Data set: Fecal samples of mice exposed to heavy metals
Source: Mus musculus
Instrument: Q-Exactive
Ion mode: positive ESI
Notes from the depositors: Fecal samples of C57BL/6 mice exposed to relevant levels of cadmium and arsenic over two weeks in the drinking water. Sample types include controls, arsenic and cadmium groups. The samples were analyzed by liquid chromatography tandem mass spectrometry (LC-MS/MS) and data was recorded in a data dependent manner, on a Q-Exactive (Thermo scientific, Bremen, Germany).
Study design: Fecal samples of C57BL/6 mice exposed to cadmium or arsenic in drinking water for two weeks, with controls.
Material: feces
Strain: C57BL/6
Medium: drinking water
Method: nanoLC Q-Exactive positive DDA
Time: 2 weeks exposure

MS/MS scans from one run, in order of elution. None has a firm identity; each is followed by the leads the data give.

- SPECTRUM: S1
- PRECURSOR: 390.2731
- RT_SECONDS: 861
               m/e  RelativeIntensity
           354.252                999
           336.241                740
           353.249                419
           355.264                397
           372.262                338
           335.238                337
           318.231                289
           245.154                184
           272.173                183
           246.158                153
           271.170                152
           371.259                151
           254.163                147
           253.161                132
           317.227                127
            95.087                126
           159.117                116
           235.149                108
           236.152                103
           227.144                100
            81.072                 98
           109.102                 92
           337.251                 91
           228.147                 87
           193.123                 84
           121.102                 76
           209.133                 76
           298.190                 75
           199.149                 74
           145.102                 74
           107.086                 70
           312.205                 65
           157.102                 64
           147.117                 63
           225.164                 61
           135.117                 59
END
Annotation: Ion formula C24H37O4+; adduct and structure open. The selected precursor is its M+1 isotope peak.

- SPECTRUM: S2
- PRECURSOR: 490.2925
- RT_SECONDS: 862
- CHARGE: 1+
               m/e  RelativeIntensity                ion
            86.097                999          C5H12N+
           234.149                515       C14H20NO2+
           116.071                330        C5H10NO2+
           262.145                108       C15H20NO3+
           229.155                 71      C11H21N2O3+
            70.066                 51           C4H8N+
END
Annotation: Best ion formula, uncertain: C26H40N3O6+. Likely class: Carboxylic acids and derivatives. (p = 0.86)

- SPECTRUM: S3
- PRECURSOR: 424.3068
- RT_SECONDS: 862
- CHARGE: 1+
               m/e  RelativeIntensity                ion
           353.249                999 C24H33O2+ (H9NO3 lost)
           335.238                598 C24H31O+ (H11NO4 lost)
           271.170                358
           371.259                338 C24H35O3+ (2 H2O + NH3 lost)
           317.228                237
           245.154                217
           253.160                189
           235.149                113
           297.186                 90
           227.144                 84 C16H19O+ (C8H23NO4 lost)
           389.270                 68 C24H37O4+ (H2O + NH3 lost)
           285.186                 68
           209.134                 58          C16H17+
           311.202                 54 C21H27O2+ (C3H15NO3 lost)
            95.086                 50           C7H11+
           225.165                 43 C17H21+ (C7H21NO5 lost)
END
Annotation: Tentatively 7-Ketodeoxycholic acid, CC(CCC(=O)O)C1CCC2C3C(=O)CC4CC(O)CCC4(C)C3CC(O)C12C (C24H38O5, [M+NH4]+). Likely class: Steroids and steroid derivatives. (p = 0.66).
Chance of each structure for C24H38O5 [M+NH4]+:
  66% 7-Ketodeoxycholic acid, CC(CCC(=O)O)C1CCC2C3C(=O)CC4CC(O)CCC4(C)C3CC(O)C12C
  34% other

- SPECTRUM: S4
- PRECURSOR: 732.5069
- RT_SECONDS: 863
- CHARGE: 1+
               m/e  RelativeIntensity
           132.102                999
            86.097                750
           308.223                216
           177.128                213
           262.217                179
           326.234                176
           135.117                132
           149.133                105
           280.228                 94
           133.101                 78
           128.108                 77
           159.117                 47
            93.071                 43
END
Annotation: Formula candidates: C42H70NO9+ (100% of fragment height). Top candidate: [M+H]+ of C42H69NO9. Under C42H70NO9+: assigned ions: 326.234 C18H32NO4+, 308.223 C18H30NO3+, 280.228 C17H30NO2+, 262.217 C17H28NO+, 177.128 C12H17O+, 159.117 C12H15+, 149.133 C11H17+, 135.117 C10H15+, 133.101 C10H13+, 132.102 C6H14NO2+, 128.108 C7H14NO+, 93.071 C7H9+, 86.097 C5H12N+.

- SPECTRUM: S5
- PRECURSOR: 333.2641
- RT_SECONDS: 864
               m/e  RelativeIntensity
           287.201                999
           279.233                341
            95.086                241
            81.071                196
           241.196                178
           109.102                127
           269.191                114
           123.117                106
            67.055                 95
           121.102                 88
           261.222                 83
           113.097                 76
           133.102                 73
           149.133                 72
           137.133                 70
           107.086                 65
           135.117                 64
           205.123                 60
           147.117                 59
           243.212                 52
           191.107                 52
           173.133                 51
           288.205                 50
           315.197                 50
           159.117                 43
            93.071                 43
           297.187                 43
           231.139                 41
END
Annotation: C18H37O5+; most likely C18H36O5 as [M+H]+. No structure assigned. Some main peaks are unassigned, so the spectrum may be mixed.

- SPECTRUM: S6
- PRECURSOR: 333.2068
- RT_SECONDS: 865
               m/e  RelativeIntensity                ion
           287.201                999 C19H27O2+ (CH2O2 lost)
           279.233                430
            95.086                273           C7H11+
            81.071                236            C6H9+
           241.196                187 C18H25+ (C2H4O4 lost)
           109.102                155           C8H13+
           123.117                123           C9H15+
           269.191                118 C19H25O+ (CH2O2 + H2O lost)
           113.097                113          C7H13O+
           261.222                108 C18H29O+ (C2O3 lost)
            67.055                107            C5H7+
           149.133                 98 C11H17+ (C9H12O4 lost)
           121.102                 97           C9H13+
           133.102                 87          C10H13+
           147.117                 82 C11H15+ (C9H14O4 lost)
           137.133                 82 C10H17+ (C10H12O4 lost)
           135.117                 82 C10H15+ (C10H14O4 lost)
           107.086                 76           C8H11+
           205.123                 65 C13H17O2+ (C7H12O2 lost)
           333.207                 61        precursor
           243.211                 61 C18H27+ (C2H2O4 lost)
           173.133                 58 C13H17+ (C7H12O4 lost)
           191.107                 57 C12H15O2+ (C8H14O2 lost)
           315.197                 57 C20H27O3+ (H2O lost)
           159.117                 52 C12H15+ (C8H14O4 lost)
            93.071                 51            C7H9+
            85.102                 51           C6H13+
           195.138                 47 C12H19O2+ (C8H10O2 lost)
            99.081                 46          C6H11O+
           231.139                 43 C15H19O2+ (C5H10O2 lost)
            69.071                 43            C5H9+
            97.102                 40           C7H13+
END
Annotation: C20H29O4+; most likely C20H28O4 as [M+H]+. No structure assigned. (p = 0.80).
Chance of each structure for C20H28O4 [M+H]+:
  9% Gibberellin A12, C=C1CC23CC1CCC2C1(C)CCCC(C)(C(=O)O)C1C3C(=O)O
  3% pinusolidic acid, C=C1CCC2C(C)(C(=O)O)CCCC2(C)C1CCC1=CCOC1=O
  88% other

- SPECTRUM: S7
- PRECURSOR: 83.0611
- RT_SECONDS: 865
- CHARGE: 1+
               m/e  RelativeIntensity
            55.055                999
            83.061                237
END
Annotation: C4H7N2+; most likely C4H6N2 as [M+H]+. No structure assigned.

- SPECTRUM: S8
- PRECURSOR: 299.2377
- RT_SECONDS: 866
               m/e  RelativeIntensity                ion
           123.081                999 C8H11O+ (C13H20 lost)
           271.207                702 C19H27O+ (C2H4 lost)
           263.165                474
           299.237                427        precursor
           245.154                380
           121.102                284 C9H13+ (C12H18O lost)
            95.086                250           C7H11+
           281.228                232 C21H29+ (H2O lost)
           235.170                229
           109.102                217 C8H13+ (C13H18O lost)
           147.117                208 C11H15+ (C10H16O lost)
           217.159                191 C15H21O+ (C6H10 lost)
           107.086                184 C8H11+ (C13H20O lost)
            93.071                180            C7H9+
           207.139                175
            81.071                166            C6H9+
           125.060                153
            97.066                152           C6H9O+
           205.123                149
           111.081                149 C7H11O+ (C14H20 lost)
           227.144                147 C16H19O+ (C5H12 lost)
           137.097                144 C9H13O+ (C12H18 lost)
           119.086                139 C9H11+ (C12H20O lost)
           165.092                139
           223.133                136
           133.102                134 C10H13+ (C11H18O lost)
           221.154                130
            89.060                129
           113.060                124
           199.149                124 C15H19+ (C6H12O lost)
           149.097                120 C10H13O+ (C11H18 lost)
           135.117                119 C10H15+ (C11H16O lost)
           159.117                115 C12H15+ (C9H16O lost)
           161.133                114 C12H17+ (C9H14O lost)
           175.149                103 C13H19+ (C8H12O lost)
           189.128                102 C13H17O+ (C8H14 lost)
END
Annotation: Tentatively 5beta-pregnan-3,20-dione, CC(=O)C1CCC2C3CCC4CC(=O)CCC4(C)C3CCC12C (C21H32O2, [M+H-H2O]+). (p = 0.67).
Chance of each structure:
  67% 5beta-pregnan-3,20-dione, CC(=O)C1CCC2C3CCC4CC(=O)CCC4(C)C3CCC12C as [M+H-H2O]+
  3% C=CC1CCC2C3CCC4=C(CC=C(OC)C4)C3CCC12C as [M+H]+
  30% other

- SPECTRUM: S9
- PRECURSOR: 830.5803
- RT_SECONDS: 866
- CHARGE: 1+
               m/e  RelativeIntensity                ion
           353.248                999        C24H33O2+
           389.270                548        C24H37O4+
           371.259                458        C24H35O3+
           407.280                205        C24H39O5+
           335.238                141         C24H31O+
           307.243                115          C23H31+
           243.139                101        C16H19O2+
           354.252                 46
           271.170                 44        C18H23O2+
END
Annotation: [2M+NH4]+ of C24H38O5; a weak lead is CC(CCC(=O)O)C1CCC2C3C(=O)C(O)C4CC(O)CCC4(C)C3CCC12C or something close to it. Likely class: Steroids and steroid derivatives. Another ion of the same compound would help confirm this. (p = 0.68)

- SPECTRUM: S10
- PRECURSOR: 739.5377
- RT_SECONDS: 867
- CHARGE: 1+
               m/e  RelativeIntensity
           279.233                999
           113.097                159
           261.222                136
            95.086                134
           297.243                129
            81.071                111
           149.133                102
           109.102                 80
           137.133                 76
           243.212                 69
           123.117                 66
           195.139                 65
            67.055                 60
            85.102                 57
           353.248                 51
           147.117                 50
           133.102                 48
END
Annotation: Formula candidates: C42H75O10+ (100% of fragment height). Top candidate: [M+H]+ of C42H74O10. Under C42H75O10+: assigned ions: 353.248 C24H33O2+, 297.243 C18H33O3+, 279.233 C18H31O2+, 261.222 C18H29O+, 243.212 C18H27+, 195.139 C12H19O2+, 149.133 C11H17+, 147.117 C11H15+, 137.133 C10H17+, 133.102 C10H13+, 123.117 C9H15+, 113.097 C7H13O+, 109.102 C8H13+, 95.086 C7H11+, 85.102 C6H13+, 81.071 C6H9+, 67.055 C5H7+.

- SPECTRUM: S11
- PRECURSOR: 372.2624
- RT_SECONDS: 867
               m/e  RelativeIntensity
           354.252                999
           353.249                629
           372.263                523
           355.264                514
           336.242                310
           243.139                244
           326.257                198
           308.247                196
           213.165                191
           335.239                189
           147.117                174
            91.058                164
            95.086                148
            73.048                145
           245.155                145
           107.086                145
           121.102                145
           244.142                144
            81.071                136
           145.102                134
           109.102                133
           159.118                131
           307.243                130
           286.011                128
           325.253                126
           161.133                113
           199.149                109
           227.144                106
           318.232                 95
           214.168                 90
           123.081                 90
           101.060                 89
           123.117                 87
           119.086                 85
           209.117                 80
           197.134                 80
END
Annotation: Ion formula C24H35O3+; adduct and structure open. The selected precursor is its M+1 isotope peak. (p = 0.98)

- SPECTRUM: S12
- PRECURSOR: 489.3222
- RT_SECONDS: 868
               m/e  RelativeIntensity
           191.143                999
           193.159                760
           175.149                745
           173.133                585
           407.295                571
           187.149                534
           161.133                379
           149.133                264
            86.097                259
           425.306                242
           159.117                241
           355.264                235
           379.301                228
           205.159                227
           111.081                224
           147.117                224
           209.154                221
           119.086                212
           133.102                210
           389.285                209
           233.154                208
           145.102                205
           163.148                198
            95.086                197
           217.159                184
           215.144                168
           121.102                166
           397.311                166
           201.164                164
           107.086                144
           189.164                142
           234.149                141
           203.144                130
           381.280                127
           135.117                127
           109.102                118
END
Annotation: Neutral losses: CH2O2 + H2O to 425.306. Fragments with one fitting formula: 173.133 C13H17+, 163.148 C12H19+, 161.133 C12H17+, 159.117 C12H15+, 149.133 C11H17+, 147.117 C11H15+, 145.102 C11H13+, 135.117 C10H15+, 133.102 C10H13+, 121.102 C9H13+, 119.086 C9H11+, 109.102 C8H13+, 107.086 C8H11+, 95.086 C7H11+, 86.097 C5H12N+.

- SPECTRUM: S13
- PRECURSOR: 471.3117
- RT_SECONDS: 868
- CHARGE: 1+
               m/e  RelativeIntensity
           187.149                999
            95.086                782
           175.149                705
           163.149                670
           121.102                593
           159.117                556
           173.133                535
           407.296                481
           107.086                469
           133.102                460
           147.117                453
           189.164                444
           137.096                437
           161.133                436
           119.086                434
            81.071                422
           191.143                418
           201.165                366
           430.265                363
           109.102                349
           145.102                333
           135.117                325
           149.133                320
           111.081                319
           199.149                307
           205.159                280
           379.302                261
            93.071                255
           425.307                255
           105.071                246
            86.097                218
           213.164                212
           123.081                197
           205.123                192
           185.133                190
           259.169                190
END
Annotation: Neutral losses: CH2O2 to 425.307, CH2O2 + H2O to 407.296. Fragments with one fitting formula: 173.133 C13H17+, 163.149 C12H19+, 161.133 C12H17+, 159.117 C12H15+, 149.133 C11H17+, 147.117 C11H15+, 145.102 C11H13+, 135.117 C10H15+, 133.102 C10H13+, 121.102 C9H13+, 119.086 C9H11+, 109.102 C8H13+, 107.086 C8H11+, 105.071 C8H9+, 95.086 C7H11+, 93.071 C7H9+, 86.097 C5H12N+, 81.071 C6H9+.

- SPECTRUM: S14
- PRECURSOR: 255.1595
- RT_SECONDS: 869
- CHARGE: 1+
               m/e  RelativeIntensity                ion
           179.107                999 C11H15O2+ (C3H8O2 lost)
           227.082                805
           137.097                307 C9H13O+ (C5H10O3 lost)
           177.128                297 C12H17O+ (C2H6O3 lost)
           159.117                289 C12H15+ (C2H8O4 lost)
           123.081                178 C8H11O+ (C6H12O3 lost)
           237.149                140 C14H21O3+ (H2O lost)
           219.139                138 C14H19O2+ (2 H2O lost)
           109.102                116 C8H13+ (C6H10O4 lost)
            95.086                114 C7H11+ (C7H12O4 lost)
           135.117                103 C10H15+ (C4H8O4 lost)
           101.060                 99 C5H9O2+ (C9H14O2 lost)
           201.128                 75 C14H17O+ (3 H2O lost)
           119.086                 73 C9H11+ (C5H12O4 lost)
           121.102                 69 C9H13+ (C5H10O4 lost)
           155.053                 53
            97.066                 50 C6H9O+ (C8H14O3 lost)
            81.071                 50 C6H9+ (C8H14O4 lost)
           161.097                 48 C11H13O+ (C3H10O3 lost)
            99.081                 46 C6H11O+ (C8H12O3 lost)
           173.133                 45 C13H17+ (CH6O4 lost)
           228.085                 44
           191.144                 43 C13H19O+ (CH2O2 + H2O lost)
           107.086                 43 C8H11+ (C6H12O4 lost)
            93.071                 43 C7H9+ (C7H14O4 lost)
END
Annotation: C14H23O4+; most likely C14H22O4 as [M+H]+. No structure assigned. (p = 0.88)

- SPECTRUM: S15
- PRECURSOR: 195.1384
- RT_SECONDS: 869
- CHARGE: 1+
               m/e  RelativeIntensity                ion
           177.055                999
           145.029                537
           135.117                494 C10H15+ (C2H4O2 lost)
           121.102                394 C9H13+ (C3H6O2 lost)
           177.164                360
            93.071                354 C7H9+ (C5H10O2 lost)
            81.071                344 C6H9+ (C6H10O2 lost)
            95.086                327 C7H11+ (C5H8O2 lost)
           107.086                295 C8H11+ (C4H8O2 lost)
           137.097                218 C9H13O+ (C3H6O lost)
           195.139                207        precursor
            69.071                200 C5H9+ (C7H10O2 lost)
           149.133                193 C11H17+ (CH2O2 lost)
           163.040                174
           177.128                161 C12H17O+ (H2O lost)
           159.117                143 C12H15+ (2 H2O lost)
            79.055                135 C6H7+ (C6H12O2 lost)
           111.081                128 C7H11O+ (C5H8O lost)
           109.102                128 C8H13+ (C4H6O2 lost)
           119.086                117 C9H11+ (C3H8O2 lost)
           123.117                113 C9H15+ (C3H4O2 lost)
            67.055                105 C5H7+ (C7H12O2 lost)
            83.086                 98 C6H11+ (C6H8O2 lost)
            85.066                 88 C5H9O+ (C7H10O lost)
           153.092                 86 C9H13O2+ (C3H6 lost)
           125.097                 86 C8H13O+ (C4H6O lost)
           121.066                 80 C8H9O+ (C4H10O lost)
           135.081                 76 C9H11O+ (C3H8O lost)
            99.081                 73 C6H11O+ (C6H8O lost)
           137.133                 73 C10H17+ (C2H2O2 lost)
            91.055                 72 C7H7+ (C5H12O2 lost)
            55.055                 66 C4H7+ (C8H12O2 lost)
            71.050                 65 C4H7O+ (C8H12O lost)
           111.117                 63 C8H15+ (C4H4O2 lost)
            97.066                 62 C6H9O+ (C6H10O lost)
           163.075                 61
END
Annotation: Ion formula C12H19O2+; adduct and structure open. (p = 1.00)

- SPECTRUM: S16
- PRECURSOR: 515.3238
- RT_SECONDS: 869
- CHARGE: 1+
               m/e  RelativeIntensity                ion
           259.181                999       C16H23N2O+
           112.113                309          C7H14N+
           287.176                293      C17H23N2O2+
           116.071                137        C5H10NO2+
            86.097                 71          C5H12N+
           229.155                 71      C11H21N2O3+
           146.097                 58         C10H12N+
END
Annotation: C28H43N4O5+; most likely C28H42N4O5 as [M+H]+. No structure assigned. (p = 0.84)
